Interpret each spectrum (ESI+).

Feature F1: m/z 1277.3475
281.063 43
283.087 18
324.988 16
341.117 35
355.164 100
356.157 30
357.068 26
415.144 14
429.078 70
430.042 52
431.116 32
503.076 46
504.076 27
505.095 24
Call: Reads as siloxane background ion. A better scan would help confirm this. Eluted at 1561 s.

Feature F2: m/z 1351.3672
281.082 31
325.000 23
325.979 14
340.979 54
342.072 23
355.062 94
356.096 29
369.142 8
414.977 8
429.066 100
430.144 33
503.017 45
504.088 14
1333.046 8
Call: Reads as siloxane background ion. A better scan would help confirm this. Eluted at 1581 s.

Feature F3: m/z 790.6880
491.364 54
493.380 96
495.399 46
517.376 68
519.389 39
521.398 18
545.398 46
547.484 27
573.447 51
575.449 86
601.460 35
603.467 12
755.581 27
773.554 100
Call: Ion formula probably C49H92NO6+. Some main peaks are unassigned, so the spectrum may be mixed. Eluted at 1558 s.

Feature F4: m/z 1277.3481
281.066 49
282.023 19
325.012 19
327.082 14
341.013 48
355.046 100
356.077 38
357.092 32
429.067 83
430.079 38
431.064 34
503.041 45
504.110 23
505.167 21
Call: Reads as siloxane background ion. A better scan would help confirm this. Eluted at 1551 s.

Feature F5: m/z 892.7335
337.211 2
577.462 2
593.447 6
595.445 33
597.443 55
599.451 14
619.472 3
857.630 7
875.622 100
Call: Ion formula probably C57H98NO6+. Some main peaks are unassigned, so the spectrum may be mixed. Eluted at 1547 s.

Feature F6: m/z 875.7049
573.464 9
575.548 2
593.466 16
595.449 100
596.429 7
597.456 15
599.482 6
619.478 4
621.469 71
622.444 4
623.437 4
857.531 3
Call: Composition C55H96NaO6+; not identified further. A better scan would help confirm this. Eluted at 1595 s.

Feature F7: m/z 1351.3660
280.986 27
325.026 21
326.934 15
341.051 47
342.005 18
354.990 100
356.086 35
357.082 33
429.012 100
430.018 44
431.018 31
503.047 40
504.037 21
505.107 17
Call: Reads as siloxane background ion. A better scan would help confirm this. Eluted at 1571 s.

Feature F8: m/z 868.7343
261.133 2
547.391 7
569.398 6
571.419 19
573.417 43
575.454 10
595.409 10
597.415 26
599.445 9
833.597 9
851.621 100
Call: Composition C55H98NO6+; not identified further. A better scan would help confirm this. Some main peaks are unassigned, so the spectrum may be mixed. Eluted at 1575 s.

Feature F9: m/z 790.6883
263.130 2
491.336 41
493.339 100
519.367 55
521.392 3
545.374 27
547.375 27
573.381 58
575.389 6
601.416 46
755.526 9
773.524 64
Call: Ion formula probably C49H92NO6+. A better scan would help confirm this. Some main peaks are unassigned, so the spectrum may be mixed. Eluted at 1549 s.

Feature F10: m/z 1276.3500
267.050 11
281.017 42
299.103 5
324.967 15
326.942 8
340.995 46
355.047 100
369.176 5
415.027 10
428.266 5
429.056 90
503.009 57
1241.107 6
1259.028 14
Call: Reads as siloxane background ion. A better scan would help confirm this. Eluted at 1564 s.

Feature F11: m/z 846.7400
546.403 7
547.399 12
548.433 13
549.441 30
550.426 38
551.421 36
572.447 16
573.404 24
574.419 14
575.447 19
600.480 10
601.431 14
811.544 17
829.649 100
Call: Ion formula probably C53H98NO6+. The selected precursor is its M+2 isotope peak. Eluted at 1600 s.

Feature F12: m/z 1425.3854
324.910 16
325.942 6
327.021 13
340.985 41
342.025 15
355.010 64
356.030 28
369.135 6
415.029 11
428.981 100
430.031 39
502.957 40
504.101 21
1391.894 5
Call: Reads as siloxane background ion. A better scan would help confirm this. Eluted at 1587 s.

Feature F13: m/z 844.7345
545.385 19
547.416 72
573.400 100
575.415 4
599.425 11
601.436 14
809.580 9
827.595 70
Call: Ion formula probably C53H98NO6+. Some main peaks are unassigned, so the spectrum may be mixed. Eluted at 1587 s.

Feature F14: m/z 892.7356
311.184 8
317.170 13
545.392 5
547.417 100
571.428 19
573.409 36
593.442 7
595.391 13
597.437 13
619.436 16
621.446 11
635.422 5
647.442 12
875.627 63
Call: Ion formula probably C57H98NO6+. Eluted at 1568 s.

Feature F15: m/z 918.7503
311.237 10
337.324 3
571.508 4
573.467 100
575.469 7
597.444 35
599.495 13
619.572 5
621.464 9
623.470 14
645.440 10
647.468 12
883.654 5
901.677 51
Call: C59H100NO6+; most likely C59H96O6 as [M+NH4]+. No structure assigned. A better scan would help confirm this. Eluted at 1578 s.
Assigned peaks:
  311.237: C22H31O+
  571.508: C38H67O3+
  573.467: C40H61O2+
  647.468: C42H63O5+

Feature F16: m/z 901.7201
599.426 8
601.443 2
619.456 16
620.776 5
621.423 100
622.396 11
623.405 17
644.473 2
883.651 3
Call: Composition C57H98NaO6+; not identified further. A better scan would help confirm this. Eluted at 1598 s.

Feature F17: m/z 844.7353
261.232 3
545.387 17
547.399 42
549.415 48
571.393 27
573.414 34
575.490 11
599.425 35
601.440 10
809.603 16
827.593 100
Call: Ion formula probably C53H98NO6+. Some main peaks are unassigned, so the spectrum may be mixed. Eluted at 1597 s.

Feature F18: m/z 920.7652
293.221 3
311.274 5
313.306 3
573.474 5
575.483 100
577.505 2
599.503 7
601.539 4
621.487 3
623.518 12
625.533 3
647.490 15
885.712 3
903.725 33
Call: Ion formula probably C59H102NO6+. Eluted at 1601 s.
Assigned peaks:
  311.274: C23H35+
  575.483: C40H63O2+
  599.503: C39H67O4+
  647.490: C42H65NO4+•

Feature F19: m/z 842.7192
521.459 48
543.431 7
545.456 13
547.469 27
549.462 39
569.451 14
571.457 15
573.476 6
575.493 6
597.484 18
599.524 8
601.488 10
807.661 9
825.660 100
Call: Ion formula probably C53H96NO6+. Eluted at 1575 s.

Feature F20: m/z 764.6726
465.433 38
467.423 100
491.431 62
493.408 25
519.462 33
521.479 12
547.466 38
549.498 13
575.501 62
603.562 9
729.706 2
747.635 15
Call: Composition C47H90NO6+; not identified further. Eluted at 1549 s.

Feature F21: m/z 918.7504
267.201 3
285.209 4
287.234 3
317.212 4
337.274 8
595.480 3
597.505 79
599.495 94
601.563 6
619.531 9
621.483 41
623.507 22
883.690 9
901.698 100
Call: Ion formula probably C59H100NO6+. Eluted at 1562 s.

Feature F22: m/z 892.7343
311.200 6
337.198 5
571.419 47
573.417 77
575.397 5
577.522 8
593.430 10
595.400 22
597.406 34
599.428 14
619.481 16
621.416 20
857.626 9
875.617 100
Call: Ion formula probably C57H98NO6+. Eluted at 1558 s.

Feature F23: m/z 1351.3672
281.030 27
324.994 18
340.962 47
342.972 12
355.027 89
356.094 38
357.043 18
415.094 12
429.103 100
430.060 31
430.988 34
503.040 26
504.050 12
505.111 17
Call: Reads as siloxane background ion. A better scan would help confirm this. Eluted at 1580 s.

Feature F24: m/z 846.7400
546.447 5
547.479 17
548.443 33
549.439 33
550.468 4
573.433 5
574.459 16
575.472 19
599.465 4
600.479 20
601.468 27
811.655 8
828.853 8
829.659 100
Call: Ion formula probably C53H98NO6+. The selected precursor is its M+2 isotope peak. Eluted at 1591 s.

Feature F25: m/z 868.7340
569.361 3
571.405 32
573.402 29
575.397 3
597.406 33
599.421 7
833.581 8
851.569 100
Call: Composition C55H98NO6+; not identified further. A better scan would help confirm this. Some main peaks are unassigned, so the spectrum may be mixed. Eluted at 1565 s.

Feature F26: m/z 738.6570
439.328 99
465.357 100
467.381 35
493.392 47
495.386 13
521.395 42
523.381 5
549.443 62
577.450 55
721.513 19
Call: Ion formula probably C45H88NO6+. A better scan would help confirm this. Some main peaks are unassigned, so the spectrum may be mixed. Eluted at 1546 s.

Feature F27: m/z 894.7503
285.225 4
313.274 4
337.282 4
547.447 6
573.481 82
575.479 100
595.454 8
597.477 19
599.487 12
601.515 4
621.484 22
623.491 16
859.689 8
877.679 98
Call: Ion formula probably C57H100NO6+. Eluted at 1589 s.

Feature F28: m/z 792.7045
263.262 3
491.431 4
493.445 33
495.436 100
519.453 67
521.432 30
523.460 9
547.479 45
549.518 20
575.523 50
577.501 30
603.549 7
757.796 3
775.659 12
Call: Composition C49H94NO6+; not identified further. Eluted at 1591 s.

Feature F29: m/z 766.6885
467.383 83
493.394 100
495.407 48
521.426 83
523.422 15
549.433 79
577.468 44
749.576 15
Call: Composition C47H92NO6+; not identified further. A better scan would help confirm this. Some main peaks are unassigned, so the spectrum may be mixed. Eluted at 1580 s.

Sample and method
MS platform: LTQ Velos ETD
Preparation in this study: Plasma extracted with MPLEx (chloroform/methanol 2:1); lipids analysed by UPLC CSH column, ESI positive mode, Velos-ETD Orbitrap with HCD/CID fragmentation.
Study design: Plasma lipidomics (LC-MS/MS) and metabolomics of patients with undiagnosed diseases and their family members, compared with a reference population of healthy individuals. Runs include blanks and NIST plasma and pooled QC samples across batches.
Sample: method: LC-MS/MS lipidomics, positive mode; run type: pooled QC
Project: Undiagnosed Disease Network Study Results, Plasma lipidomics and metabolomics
